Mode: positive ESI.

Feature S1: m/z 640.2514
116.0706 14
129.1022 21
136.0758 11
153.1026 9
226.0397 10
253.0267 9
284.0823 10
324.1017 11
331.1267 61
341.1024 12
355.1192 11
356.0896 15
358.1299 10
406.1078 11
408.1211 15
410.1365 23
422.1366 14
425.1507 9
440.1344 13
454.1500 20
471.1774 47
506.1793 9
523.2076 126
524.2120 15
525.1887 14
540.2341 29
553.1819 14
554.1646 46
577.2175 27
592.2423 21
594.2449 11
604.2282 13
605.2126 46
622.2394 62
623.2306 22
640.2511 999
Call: Tentative formulas, best first: C33H34N7O7+, score 0.10. Small ions: 153.1026 C8H13N2O+, 136.0758 C8H10NO+, 129.1022 C6H13N2O+, 116.0706 C5H10NO2+. Retention time: 1.9 min.

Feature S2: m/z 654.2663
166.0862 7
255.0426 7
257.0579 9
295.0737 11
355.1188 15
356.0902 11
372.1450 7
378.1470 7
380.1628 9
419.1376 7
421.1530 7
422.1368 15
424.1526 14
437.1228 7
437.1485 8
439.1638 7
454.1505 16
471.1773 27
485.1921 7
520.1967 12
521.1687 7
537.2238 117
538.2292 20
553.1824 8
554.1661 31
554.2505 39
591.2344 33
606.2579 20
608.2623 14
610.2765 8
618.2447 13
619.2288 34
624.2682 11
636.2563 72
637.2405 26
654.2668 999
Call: Tentative formulas, best first: C34H44N3O6S2+, score 0.17. Neutral losses: NH3 to 637.2405, H2O to 636.2563, H2O + NH3 to 619.2288, CH2O2 to 608.2623. Small ions: 166.0862 C9H12NO2+. Retention time: 2.1 min.

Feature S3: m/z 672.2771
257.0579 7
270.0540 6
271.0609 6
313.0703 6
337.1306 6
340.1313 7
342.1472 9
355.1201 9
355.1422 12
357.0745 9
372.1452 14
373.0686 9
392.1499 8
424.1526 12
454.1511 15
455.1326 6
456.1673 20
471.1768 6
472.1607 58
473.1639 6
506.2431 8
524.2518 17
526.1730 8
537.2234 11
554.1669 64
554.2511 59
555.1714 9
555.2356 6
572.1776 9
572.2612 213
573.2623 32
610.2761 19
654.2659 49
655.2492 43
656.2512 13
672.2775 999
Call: Neutral losses: NH3 to 655.2492, H2O to 654.2659. Retention time: 1.6 min.

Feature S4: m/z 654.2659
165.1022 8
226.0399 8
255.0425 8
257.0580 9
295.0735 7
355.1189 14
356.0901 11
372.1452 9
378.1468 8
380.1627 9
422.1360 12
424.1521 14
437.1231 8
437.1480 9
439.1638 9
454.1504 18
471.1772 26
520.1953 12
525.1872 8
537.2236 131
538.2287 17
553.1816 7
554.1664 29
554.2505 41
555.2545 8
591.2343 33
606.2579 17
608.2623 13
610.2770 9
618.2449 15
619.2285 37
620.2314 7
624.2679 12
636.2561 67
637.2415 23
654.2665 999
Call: Tentative formulas, best first: C34H36N7O7+, score 0.20; C34H44N3O6S2+, score 0.17. Neutral losses: H2O to 636.2561, H2O + NH3 to 619.2285, 2 H2O to 618.2449. Small ions: 165.1022 C9H13N2O+. Retention time: 2.2 min.

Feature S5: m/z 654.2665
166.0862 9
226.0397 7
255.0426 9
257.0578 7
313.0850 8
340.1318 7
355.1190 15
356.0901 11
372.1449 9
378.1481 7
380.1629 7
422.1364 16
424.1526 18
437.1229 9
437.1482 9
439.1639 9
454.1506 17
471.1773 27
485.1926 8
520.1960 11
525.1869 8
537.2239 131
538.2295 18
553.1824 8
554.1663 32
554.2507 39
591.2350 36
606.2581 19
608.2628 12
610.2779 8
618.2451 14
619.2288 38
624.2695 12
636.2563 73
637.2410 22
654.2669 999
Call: Neutral losses: NH3 to 637.2410, H2O to 636.2563, H2O + NH3 to 619.2288, 2 H2O to 618.2451. Small ions: 166.0862 C9H12NO2+. Retention time: 2.3 min.

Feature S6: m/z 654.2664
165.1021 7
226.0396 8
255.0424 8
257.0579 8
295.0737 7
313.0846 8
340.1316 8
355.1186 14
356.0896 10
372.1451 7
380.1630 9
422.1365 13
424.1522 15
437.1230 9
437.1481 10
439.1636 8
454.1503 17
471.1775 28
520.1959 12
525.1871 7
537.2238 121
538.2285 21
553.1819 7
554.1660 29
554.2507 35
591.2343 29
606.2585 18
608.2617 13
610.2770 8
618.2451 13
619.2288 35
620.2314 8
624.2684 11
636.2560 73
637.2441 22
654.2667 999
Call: Tentative formulas, best first: C34H36N7O7+, score 0.25. Neutral losses: H2O to 636.2560, H2O + NH3 to 619.2288, 2 H2O to 618.2451, CH2O2 to 608.2617. Small ions: 165.1021 C9H13N2O+. Retention time: 2.0 min.

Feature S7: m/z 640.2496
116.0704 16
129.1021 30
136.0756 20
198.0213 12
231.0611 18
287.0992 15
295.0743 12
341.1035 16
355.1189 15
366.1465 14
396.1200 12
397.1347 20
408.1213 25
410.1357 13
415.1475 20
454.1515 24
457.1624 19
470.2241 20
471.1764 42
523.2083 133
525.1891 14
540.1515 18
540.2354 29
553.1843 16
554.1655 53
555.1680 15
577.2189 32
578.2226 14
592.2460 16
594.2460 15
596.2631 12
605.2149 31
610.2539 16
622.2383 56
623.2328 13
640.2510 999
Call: Tentative formulas, best first: C33H42N3O6S2+, score 0.08. Neutral losses: H2O to 622.2383, CH4S to 592.2460. Small ions: 136.0756 C8H10NO+, 129.1021 C6H13N2O+, 116.0704 C5H10NO2+. Possible markers: 136.0756 (tyrosine immonium). Retention time: 1.8 min.

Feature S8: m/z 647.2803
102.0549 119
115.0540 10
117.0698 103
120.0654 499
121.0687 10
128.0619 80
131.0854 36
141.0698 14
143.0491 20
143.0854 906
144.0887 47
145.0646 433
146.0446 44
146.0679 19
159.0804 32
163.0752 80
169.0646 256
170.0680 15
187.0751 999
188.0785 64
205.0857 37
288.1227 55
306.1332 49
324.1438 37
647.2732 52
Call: Tentative composition C28H44KN6O9+. This ion alone may not settle the call. Retention time: 2.5 min.
Peaks: m/z 647.2732 precursor; m/z 187.0751 C12H11O2+; m/z 169.0646 C12H9O+; m/z 163.0752 C10H11O2+; m/z 145.0646 C10H9O+; m/z 143.0854 C11H11+; m/z 120.0654 C4H10NO3+; m/z 117.0698 C9H9+; m/z 102.0549 C4H8NO2+

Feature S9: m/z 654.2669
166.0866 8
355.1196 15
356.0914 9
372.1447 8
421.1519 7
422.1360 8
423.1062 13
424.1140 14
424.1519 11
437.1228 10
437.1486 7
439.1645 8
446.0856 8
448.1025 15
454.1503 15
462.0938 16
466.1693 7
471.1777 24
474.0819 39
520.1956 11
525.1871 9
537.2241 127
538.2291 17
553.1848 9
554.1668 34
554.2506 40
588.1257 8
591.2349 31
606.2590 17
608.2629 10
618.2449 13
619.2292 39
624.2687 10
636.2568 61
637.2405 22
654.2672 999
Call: Neutral losses: NH3 to 637.2405, H2O to 636.2568, H2O + NH3 to 619.2292, 2 H2O to 618.2449. Small ions: 166.0866 C9H12NO2+. Retention time: 2.0 min.

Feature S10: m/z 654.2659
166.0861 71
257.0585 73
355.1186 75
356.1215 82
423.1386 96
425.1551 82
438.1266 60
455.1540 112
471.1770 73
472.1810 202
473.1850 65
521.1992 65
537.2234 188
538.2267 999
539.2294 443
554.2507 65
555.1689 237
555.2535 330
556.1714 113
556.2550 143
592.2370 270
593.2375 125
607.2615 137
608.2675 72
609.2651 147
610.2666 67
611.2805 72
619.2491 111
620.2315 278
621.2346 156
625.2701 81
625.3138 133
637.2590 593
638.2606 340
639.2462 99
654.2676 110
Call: Small ions: 166.0861 C9H12NO2+. Retention time: 2.1 min.

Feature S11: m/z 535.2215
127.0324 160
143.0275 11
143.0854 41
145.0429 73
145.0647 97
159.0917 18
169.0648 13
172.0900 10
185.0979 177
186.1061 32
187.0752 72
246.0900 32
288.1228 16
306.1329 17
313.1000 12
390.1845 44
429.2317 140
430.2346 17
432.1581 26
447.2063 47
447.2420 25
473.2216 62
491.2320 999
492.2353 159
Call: Tentative formulas, best first: C25H35N4O7S+, score 0.15. Neutral losses: CO2 to 491.2320. Retention time: 1.4 min.

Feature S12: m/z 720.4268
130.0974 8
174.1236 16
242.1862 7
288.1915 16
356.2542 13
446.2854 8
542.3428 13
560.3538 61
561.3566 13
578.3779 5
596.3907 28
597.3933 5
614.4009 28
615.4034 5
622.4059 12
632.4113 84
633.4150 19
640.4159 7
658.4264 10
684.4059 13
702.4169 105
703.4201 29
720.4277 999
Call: Tentative formulas, best first: C34H62N3O13+, score 0.44. Neutral losses: H2O to 702.4169, 2 H2O to 684.4059. Small ions: 174.1236 C7H16N3O2+, 130.0974 C5H12N3O+. Retention time: 2.1 min.

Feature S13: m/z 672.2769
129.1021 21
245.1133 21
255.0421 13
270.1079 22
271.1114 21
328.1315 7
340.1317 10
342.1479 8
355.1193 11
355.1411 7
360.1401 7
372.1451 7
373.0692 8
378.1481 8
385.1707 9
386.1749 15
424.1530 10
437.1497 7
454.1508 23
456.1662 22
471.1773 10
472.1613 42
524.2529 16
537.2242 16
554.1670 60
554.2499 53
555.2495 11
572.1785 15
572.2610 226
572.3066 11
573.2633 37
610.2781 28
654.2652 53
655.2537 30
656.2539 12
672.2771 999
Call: Tentative formulas, best first: C34H38N7O8+, score 0.22. Neutral losses: H2O to 654.2652. Small ions: 129.1021 C6H13N2O+. Retention time: 1.7 min.

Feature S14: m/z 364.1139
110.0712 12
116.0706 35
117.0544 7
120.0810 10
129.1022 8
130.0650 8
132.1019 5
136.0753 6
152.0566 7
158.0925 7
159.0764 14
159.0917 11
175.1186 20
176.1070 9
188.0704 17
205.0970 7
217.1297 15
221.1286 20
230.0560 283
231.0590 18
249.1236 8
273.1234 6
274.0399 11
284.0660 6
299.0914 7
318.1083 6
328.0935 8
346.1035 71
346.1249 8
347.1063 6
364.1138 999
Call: Likely 7,8-Didemethyl-8-hydroxy-5-deazariboflavin, O=c1nc2n(CC(O)C(O)C(O)CO)c3cc(O)ccc3cc-2c(=O)[nH]1 (C16H17N3O7, [M+H]+). Retention time: 1.8 min.
Chance of each structure for C16H17N3O7 [M+H]+: 7,8-Didemethyl-8-hydroxy-5-deazariboflavin, O=c1nc2n(CC(O)C(O)C(O)CO)c3cc(O)ccc3cc-2c(=O)[nH]1, p=0.77; not listed, p=0.23
Peaks: m/z 364.1138 precursor; m/z 346.1035 C16H16N3O6+ (H2O lost); m/z 230.0560 C11H8N3O3+ (piece *n1c2nc(=O)[nH]c(=O)c-2cc2ccc(O)cc21); m/z 188.0704 C11H10NO2+; m/z 159.0764 C6H11N2O3+; m/z 116.0706 C5H10NO2+; m/z 110.0712 C5H8N3+

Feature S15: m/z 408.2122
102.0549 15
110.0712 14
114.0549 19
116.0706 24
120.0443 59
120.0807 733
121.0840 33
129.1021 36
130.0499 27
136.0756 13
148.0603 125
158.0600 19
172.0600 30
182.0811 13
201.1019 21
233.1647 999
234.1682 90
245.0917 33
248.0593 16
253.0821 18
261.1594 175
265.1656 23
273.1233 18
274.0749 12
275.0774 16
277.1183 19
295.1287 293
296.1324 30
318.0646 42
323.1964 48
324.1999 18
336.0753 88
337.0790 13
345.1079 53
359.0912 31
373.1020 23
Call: Tentatively Phe-Leu-Glu, CC(C)CC(NC(=O)C(N)Cc1ccccc1)C(=O)NC(CCC(=O)O)C(=O)O or a related isomer (C20H29N3O6, [M+H]+). Class: Polypeptides. Retention time: 2.2 min.
Chance of each structure for C20H29N3O6 [M+H]+: Phe-Leu-Glu, CC(C)CC(NC(=O)C(N)Cc1ccccc1)C(=O)NC(CCC(=O)O)C(=O)O, p=0.29; Phe-Ile-Glu, CCC(C)C(NC(=O)C(N)Cc1ccccc1)C(=O)NC(CCC(=O)O)C(=O)O, p=0.11; Ile-Phe-Glu, CCC(C)C(N)C(=O)NC(Cc1ccccc1)C(=O)NC(CCC(=O)O)C(=O)O, p=0.03; not listed, p=0.57
Peaks: m/z 323.1964 C17H27N2O4+ (C3H3NO2 lost); m/z 295.1287 C14H19N2O5+; m/z 261.1594 C15H21N2O2+; m/z 233.1647 C14H21N2O+; m/z 148.0603 C5H10NO4+; m/z 120.0807 C8H10N+; m/z 120.0443 C7H6NO+

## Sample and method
Species: Streptomyces sp.
Acquired on: Q Exactive
Method: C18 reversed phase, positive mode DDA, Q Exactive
Material: culture extract
Extract: methanol
Medium: ISP-2 agar
Time: 14 days
Dataset: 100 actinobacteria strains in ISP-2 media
